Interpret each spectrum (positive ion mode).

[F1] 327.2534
57.0708, 9999 C4H9+; 59.0612, 1654; 67.0550, 986 C5H7+; 79.0630, 709; 81.0709, 776 C6H9+; 83.0865, 720 C6H11+; 89.0603, 1013; 91.9298, 3669; 98.9851, 907; 103.0759, 1088 C5H11O2+; 106.0658, 867; 109.1018, 1476 C8H13+; 117.9019, 705; 127.1120, 5229 C8H15O+; 208.2146, 823; 229.9712, 749; 260.9048, 826; 292.0450, 726; 327.2534, 7084 C19H35O4+ (precursor)
Call: Best ion formula, uncertain: C19H35O4+. Possibly formed in the source. Retention time: 417 s.

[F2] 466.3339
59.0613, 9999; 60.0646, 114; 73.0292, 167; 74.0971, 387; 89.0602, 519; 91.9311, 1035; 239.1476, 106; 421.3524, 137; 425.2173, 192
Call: Fragments with one fitting formula: 89.0602 C4H9O2+, 59.0613 C2H7N2+. Retention time: 431 s.

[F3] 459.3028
57.0708, 4882 C4H9+; 59.0610, 1266; 71.0864, 2232 C5H11+; 83.0862, 556 C6H11+; 85.1018, 1535 C6H13+; 91.9303, 1385; 95.0860, 1301 C7H11+; 98.0969, 2566; 111.0445, 555; 116.1074, 1629; 147.1174, 599 C11H15+; 156.1386, 639; 174.1489, 4445; 235.0519, 8485 C12H12O3P+; 291.1151, 7353 C16H20O3P+; 325.3120, 3874; 326.3137, 1859; 347.1778, 9999 C20H28O3P+; 348.1819, 1518; 403.2403, 4585 C24H36O3P+; 404.2407, 622; 459.3003, 1426 C28H44O3P+ (precursor)
Call: Best ion formula, uncertain: C28H44O3P+. Retention time: 450 s.
Structure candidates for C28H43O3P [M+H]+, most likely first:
- 28% bis(2,4-ditert-butylphenyl) hydrogen phosphite, CC(C)(C)c1ccc(OP(O)Oc2ccc(C(C)(C)C)cc2C(C)(C)C)c(C(C)(C)C)c1
- 5% bis(3,4-ditert-butylphenyl) hydrogen phosphite, CC(C)(C)c1ccc(OP(O)Oc2ccc(C(C)(C)C)c(C(C)(C)C)c2)cc1C(C)(C)C
- 4% bis(2,6-ditert-butylphenyl) hydrogen phosphite, CC(C)(C)c1cccc(C(C)(C)C)c1OP(O)Oc1c(C(C)(C)C)cccc1C(C)(C)C
- 4% bis(2-tert-butylphenyl) octyl phosphite, CCCCCCCCOP(Oc1ccccc1C(C)(C)C)Oc1ccccc1C(C)(C)C
- 3% bis(4-tert-butylphenyl) octyl phosphite, CCCCCCCCOP(Oc1ccc(C(C)(C)C)cc1)Oc1ccc(C(C)(C)C)cc1
- 56% none of these

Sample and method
Organism or sample type: Homo sapiens
MS platform: Q-Exactive
Preparation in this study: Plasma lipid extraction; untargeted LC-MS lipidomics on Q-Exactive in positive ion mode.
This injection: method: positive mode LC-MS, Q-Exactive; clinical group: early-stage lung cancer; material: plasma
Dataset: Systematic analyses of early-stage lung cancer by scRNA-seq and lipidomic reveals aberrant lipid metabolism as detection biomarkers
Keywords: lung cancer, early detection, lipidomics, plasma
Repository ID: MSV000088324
